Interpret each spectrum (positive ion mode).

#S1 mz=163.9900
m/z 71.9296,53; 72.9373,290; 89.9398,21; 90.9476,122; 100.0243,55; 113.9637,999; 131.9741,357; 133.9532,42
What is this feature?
Reads as inorganic or metal-containing ion. Estimated probability 0.80. Retention 7.2 min.

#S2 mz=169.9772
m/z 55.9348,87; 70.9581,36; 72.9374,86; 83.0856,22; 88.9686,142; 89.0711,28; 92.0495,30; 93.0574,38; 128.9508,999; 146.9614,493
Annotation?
Reads as inorganic or metal-containing ion. Estimated probability 0.80. Retention 7.3 min.

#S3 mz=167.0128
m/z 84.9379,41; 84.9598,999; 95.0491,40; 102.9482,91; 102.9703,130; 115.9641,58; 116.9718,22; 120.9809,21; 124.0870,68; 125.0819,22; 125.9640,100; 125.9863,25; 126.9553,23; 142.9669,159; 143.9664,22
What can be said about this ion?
Reads as inorganic or metal-containing ion. Estimated probability 0.80. Retention 7.4 min.

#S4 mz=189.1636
m/z 61.0689,52; 81.0702,75 <C6H9+ (C8H12 lost)>; 95.0860,70 <C7H11+ (C7H10 lost)>; 105.0700,127 <C8H9+ (C6H12 lost)>; 119.0854,388 <C9H11+ (C5H10 lost)>; 133.1007,489 <C10H13+ (C4H8 lost)>; 147.1165,291 <C11H15+ (C3H6 lost)>; 149.0231,565; 161.1326,75 <C12H17+ (C2H4 lost)>; 189.1636,999 <C14H21+ (precursor)>
Best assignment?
The ion is C14H21+. Estimated probability 1.00. Retention 6.9 min.
Possible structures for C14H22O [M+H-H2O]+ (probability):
- 0.09 C=C(C)C1CCC2(C)CCC(O)C=C2C1
- 0.03 CC1=CC2(C=CC(C)O2)C(C(C)C)CC1
- 0.03 7,7-dimethyl-6-methylidenetricyclo[6.2.1.01,5]undecan-3-ol, C=C1C2CC(O)CC23CCC(C3)C1(C)C
- 0.85 not listed

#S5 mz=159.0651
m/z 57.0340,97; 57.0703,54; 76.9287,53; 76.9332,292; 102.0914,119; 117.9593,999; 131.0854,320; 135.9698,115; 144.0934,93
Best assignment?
Reads as inorganic or metal-containing ion. Estimated probability 0.80. Retention 7.1 min.

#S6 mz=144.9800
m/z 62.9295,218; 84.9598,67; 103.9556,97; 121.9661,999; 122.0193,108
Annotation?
Reads as inorganic or metal-containing ion. Estimated probability 0.80. Retention 7.2 min.

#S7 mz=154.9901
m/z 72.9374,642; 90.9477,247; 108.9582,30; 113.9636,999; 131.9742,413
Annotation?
Reads as inorganic or metal-containing ion. Estimated probability 0.80. Retention 7.3 min.

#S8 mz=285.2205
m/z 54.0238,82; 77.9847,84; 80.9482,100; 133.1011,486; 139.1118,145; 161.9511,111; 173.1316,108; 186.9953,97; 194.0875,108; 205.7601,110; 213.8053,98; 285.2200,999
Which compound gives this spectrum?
Likely formula C20H28O ([M+H]+, ion C20H29O+). Retention 7.3 min.

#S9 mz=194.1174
m/z 58.0656,196 <C3H8N+ (C8H8O2 lost)>; 70.9419,18; 71.9523,113; 107.0490,23; 111.9682,126; 112.9786,18; 129.9789,63; 130.9663,66; 135.0441,725 <C8H7O2+ (C3H9N lost)>; 135.1169,20; 148.9773,97; 151.0643,15; 194.1174,999 <C11H16NO2+ (precursor)>
Best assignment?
[M]+ of C11H16NO2; best candidate, uncertain: (4-carboxyphenyl)methyl-trimethylazanium, C[N+](C)(C)Cc1ccc(C(=O)O)cc1. Estimated probability 0.52. Retention 7.0 min.
Possible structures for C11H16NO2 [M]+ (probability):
- 0.52 (4-carboxyphenyl)methyl-trimethylazanium, C[N+](C)(C)Cc1ccc(C(=O)O)cc1
- 0.48 not listed

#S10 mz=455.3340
m/z 115.0366,299 <C3H8NaO3+>; 134.0831,18; 172.0537,19; 254.2247,26; 279.9896,19; 300.8286,20; 455.3344,999 <C24H48NaO6+ (precursor)>
Which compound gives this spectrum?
Tentative composition C24H48NaO6+. Estimated probability 0.89. Retention 7.0 min.

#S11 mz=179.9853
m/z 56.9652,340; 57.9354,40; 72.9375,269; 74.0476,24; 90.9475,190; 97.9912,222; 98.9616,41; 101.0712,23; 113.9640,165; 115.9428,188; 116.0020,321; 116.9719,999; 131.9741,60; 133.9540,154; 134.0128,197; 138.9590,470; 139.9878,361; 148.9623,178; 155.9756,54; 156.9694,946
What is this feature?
Reads as iron adduct ion (FeC5H6N3O+). Estimated probability 0.94. Retention 7.3 min.

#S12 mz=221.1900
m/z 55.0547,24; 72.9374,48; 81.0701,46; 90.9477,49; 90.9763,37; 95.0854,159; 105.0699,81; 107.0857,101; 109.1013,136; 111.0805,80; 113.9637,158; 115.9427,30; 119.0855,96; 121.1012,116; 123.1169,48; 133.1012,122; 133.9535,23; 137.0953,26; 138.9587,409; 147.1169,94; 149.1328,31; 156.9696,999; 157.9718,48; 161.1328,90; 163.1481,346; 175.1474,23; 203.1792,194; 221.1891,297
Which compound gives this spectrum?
Likely formula C15H24O ([M+H]+, ion C15H25O+). Much of the strong signal is not assigned to this ion. Retention 7.2 min.

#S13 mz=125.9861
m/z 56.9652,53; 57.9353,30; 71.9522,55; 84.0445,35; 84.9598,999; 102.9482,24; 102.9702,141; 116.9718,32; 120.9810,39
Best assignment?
Reads as calcium adduct ion (CaC3H4NO2+). Estimated probability 0.65. Retention 6.8 min.

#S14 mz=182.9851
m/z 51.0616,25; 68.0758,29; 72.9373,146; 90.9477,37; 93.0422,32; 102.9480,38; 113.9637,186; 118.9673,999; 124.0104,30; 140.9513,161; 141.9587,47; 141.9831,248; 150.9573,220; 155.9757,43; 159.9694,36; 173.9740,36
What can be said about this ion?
Reads as inorganic or metal-containing ion. Estimated probability 0.80. Retention 7.0 min.

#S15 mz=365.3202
m/z 69.0702,70 <C5H9+>; 81.0704,100 <C6H9+>; 83.0274,49; 86.0598,45; 93.0697,56 <C7H9+>; 95.0853,142 <C7H11+>; 107.0856,106 <C8H11+>; 109.1010,78 <C8H13+>; 119.0862,89 <C9H11+>; 121.1015,92 <C9H13+>; 123.1163,56 <C9H15+>; 133.1015,72 <C10H13+>; 145.1014,63 <C11H13+>; 149.1327,67 <C11H17+>; 159.1169,46 <C12H15+>; 161.1332,165 <C12H17+>; 163.1480,81 <C12H19+>; 173.1321,57 <C13H17+ (C14H24 lost)>; 175.1495,174; 177.1640,79 <C13H21+ (C14H20 lost)>; 187.1485,179 <C14H19+ (C13H22 lost)>; 189.1642,66 <C14H21+ (C13H20 lost)>; 201.1650,93; 203.1795,73 <C15H23+ (C12H18 lost)>; 215.1801,80 <C16H23+ (C11H18 lost)>; 241.1933,61; 255.2107,93 <C19H27+ (C8H14 lost)>; 365.3204,999 <C27H41+ (precursor)>
Identity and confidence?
Tentative composition C27H41+. Estimated probability 0.54. Retention 7.1 min.

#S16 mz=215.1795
m/z 92.9005,99; 107.0857,132 <C8H11+ (C8H12 lost)>; 121.1010,85 <C9H13+ (C7H10 lost)>; 133.9269,241; 145.1014,266 <C11H13+ (C5H10 lost)>; 151.9375,557; 159.1169,334 <C12H15+ (C4H8 lost)>; 173.1323,267 <C13H17+ (C3H6 lost)>; 174.9517,76; 187.1484,89 <C14H19+ (C2H4 lost)>; 215.1795,999 <C16H23+ (precursor)>
What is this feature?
The ion is C16H23+. A better scan would help confirm this. Estimated probability 0.98. Retention 7.3 min.

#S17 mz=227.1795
m/z 90.9767,235; 98.9035,50; 143.0852,104 <C11H11+ (C6H12 lost)>; 157.1010,100 <C12H13+ (C5H10 lost)>; 171.1165,227 <C13H15+ (C4H8 lost)>; 185.1325,123 <C14H17+ (C3H6 lost)>; 227.1801,999 <C17H23+ (precursor)>
What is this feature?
The ion is C17H23+. Estimated probability 1.00. Retention 7.3 min.

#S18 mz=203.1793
m/z 50.0026,63; 81.0702,173 <C6H9+ (C9H14 lost)>; 93.0700,143 <C7H9+ (C8H14 lost)>; 95.0859,468 <C7H11+ (C8H12 lost)>; 105.0703,168 <C8H9+ (C7H14 lost)>; 107.0858,336 <C8H11+ (C7H12 lost)>; 109.1014,159 <C8H13+ (C7H10 lost)>; 111.9684,687; 112.9669,152; 119.0858,390 <C9H11+ (C6H12 lost)>; 121.1015,141 <C9H13+ (C6H10 lost)>; 129.9793,281; 133.1016,371 <C10H13+ (C5H10 lost)>; 147.1175,480 <C11H15+ (C4H8 lost)>; 159.1173,146 <C12H15+ (C3H8 lost)>; 161.1331,360 <C12H17+ (C3H6 lost)>; 203.1791,999 <C15H23+ (precursor)>
Annotation?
The ion is C15H23+. Estimated probability 1.00. Retention 7.0 min.

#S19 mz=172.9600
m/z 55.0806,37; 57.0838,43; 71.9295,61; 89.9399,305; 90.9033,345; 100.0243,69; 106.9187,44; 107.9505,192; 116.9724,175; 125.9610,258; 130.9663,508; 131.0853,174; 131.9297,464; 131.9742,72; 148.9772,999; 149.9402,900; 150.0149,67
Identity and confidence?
Reads as inorganic or metal-containing ion. Estimated probability 0.80. Retention 6.9 min.

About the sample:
Species: Mus musculus
Instrument: Q Exactive
Study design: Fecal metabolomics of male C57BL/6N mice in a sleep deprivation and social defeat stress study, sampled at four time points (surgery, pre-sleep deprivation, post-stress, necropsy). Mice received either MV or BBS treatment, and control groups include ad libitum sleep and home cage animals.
Latitude and longitude as deposited: 42.06 N, 87.67 W
Treatment: BBS (control)
Method: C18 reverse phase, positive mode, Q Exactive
Material: stool
Extract: methanol-water (1:1)
Strain: C57BL/6N
Time: post stress
Sleep: sleep deprivation
Study: ONR Primary - Stool
Accession: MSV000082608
